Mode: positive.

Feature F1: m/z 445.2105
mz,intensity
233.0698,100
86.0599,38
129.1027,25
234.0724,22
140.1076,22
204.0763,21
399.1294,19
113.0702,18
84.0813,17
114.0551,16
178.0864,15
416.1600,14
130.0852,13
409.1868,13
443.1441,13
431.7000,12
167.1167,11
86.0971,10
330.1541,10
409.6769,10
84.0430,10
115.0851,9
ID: By mass alone: 140.1076 C8H14NO+, 129.1027 C6H13N2O+, 115.0851 C5H11N2O+, 114.0551 C5H8NO2+, 113.0702 C5H9N2O+, 86.0971 C5H12N+, 86.0599 C4H8NO+, 84.0813 C5H10N+. Commonly read as 84.0813 (lysine or pipecolate immonium), though other structures fit. Candidate ion formulas, none certain: C27H29N2O4+, score 0.13. RT = 128 s

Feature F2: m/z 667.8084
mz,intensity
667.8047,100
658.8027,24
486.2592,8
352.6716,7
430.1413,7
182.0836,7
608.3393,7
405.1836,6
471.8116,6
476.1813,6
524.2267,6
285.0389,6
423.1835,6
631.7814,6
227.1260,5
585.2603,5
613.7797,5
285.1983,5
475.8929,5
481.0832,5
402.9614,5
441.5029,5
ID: Precursor loses 3 H2O to 613.7797. RT = 246 s

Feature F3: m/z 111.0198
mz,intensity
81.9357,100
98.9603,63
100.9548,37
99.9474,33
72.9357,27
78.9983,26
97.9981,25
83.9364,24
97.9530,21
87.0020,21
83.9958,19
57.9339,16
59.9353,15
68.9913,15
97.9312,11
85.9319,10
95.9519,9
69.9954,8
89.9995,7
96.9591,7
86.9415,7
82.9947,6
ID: Likely inorganic or metal-containing ion. Estimated probability 0.80. RT = 830 s

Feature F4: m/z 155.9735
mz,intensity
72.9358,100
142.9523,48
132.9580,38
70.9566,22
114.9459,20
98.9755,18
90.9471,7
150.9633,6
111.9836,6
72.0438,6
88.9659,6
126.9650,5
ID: Likely inorganic or metal-containing ion. Estimated probability 0.80. RT = 950 s

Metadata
Organism: Pseudomonas aeruginosa
Mass spectrometer: impact
Study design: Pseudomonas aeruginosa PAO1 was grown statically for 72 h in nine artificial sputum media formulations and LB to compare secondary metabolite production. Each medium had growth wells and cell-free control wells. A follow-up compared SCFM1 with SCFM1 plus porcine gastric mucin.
Porcine gastric mucin: none
Setting: static 24-well plate, 37 C
Time: 72 h
Medium: SCFM1 artificial sputum medium
Strain: PAO1
Title: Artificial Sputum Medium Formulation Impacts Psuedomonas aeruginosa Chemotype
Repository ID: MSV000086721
